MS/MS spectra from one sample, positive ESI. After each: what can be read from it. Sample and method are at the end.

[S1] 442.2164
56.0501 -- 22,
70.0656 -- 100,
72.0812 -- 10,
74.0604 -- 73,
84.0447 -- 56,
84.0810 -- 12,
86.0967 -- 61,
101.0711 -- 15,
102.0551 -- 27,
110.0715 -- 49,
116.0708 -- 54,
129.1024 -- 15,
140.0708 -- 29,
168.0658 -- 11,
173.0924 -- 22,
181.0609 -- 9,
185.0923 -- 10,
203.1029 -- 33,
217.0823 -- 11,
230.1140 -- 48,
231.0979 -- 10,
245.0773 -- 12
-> Low-mass fragments fit 173.0924 C7H13N2O3+, 168.0658 C8H10NO3+, 140.0708 C7H10NO2+, 129.1024 C6H13N2O+, 116.0708 C5H10NO2+, 110.0715 C5H8N3+, 102.0551 C4H8NO2+, 101.0711 C4H9N2O+, 86.0967 C5H12N+, 84.0810 C5H10N+, 84.0447 C4H6NO+, 74.0604 C3H8NO+, 72.0812 C4H10N+, 70.0656 C4H8N+, 56.0501 C3H6N+. Possible markers: 110.0715 (histidine immonium), 86.0967 (leucine or isoleucine immonium), 84.0447 (glutamate or glutamine fragment). No confident formula. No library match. Observed at 0.7 min.

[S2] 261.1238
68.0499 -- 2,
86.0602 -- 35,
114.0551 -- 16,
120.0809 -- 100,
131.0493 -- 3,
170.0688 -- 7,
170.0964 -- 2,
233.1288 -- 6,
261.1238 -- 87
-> [M+H]+ of C14H16N2O3, probably cyclo(Phe-4-Hyp), O=C1C(Cc2ccccc2)N=C(O)C2CC(O)CN12. Likely class: Carboxylic acids and derivatives. Observed at 4.2 min.
Assigned peaks: 86.0602: C4H8NO+; 114.0551: C5H8NO2+; 120.0809: C8H10N+ phenylalanine immonium; 233.1288: C13H17N2O2+; 261.1238: C14H17N2O3+ (precursor)
Candidates for C14H16N2O3 [M+H]+, with the chance of each: cyclo(Phe-4-Hyp), O=C1C(Cc2ccccc2)N=C(O)C2CC(O)CN12 (73%); cyclo(-L-Phe-D-6-Hyp), O=C1C(Cc2ccccc2)N=C(O)C2(O)CCCN12 (10%); something else (17%)

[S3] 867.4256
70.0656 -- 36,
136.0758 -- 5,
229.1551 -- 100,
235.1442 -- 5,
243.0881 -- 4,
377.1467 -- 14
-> Low-mass fragments fit 136.0758 C8H10NO+, 70.0656 C4H8N+. Possible markers: 70.0656 (proline immonium). No confident formula. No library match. Observed at 4.4 min.

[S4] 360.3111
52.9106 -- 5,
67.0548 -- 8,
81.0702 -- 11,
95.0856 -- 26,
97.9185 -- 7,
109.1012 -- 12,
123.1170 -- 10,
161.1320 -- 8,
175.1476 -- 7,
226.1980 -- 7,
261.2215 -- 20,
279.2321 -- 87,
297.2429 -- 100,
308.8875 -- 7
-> Ion C20H42NO4+, likely [M+NH4]+ of C20H38O4; structure open. Likely class: Fatty Acyls. Observed at 10.5 min.
Assigned peaks: 67.0548: C5H7+; 81.0702: C6H9+; 95.0856: C7H11+; 109.1012: C8H13+; 123.1170: C9H15+; 161.1320: C12H17+; 175.1476: C13H19+; 261.2215: C18H29O+; 279.2321: C18H31O2+; 297.2429: C18H33O3+

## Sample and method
Source: Blautia obeum
Mass spectrometer: Q Exactive
Study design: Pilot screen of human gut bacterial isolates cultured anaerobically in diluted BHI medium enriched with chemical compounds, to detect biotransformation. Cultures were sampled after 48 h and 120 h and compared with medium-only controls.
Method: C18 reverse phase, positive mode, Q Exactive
Extract: methanol-water (1:1)
Setting: anaerobic culture
Time: 48 h
Medium: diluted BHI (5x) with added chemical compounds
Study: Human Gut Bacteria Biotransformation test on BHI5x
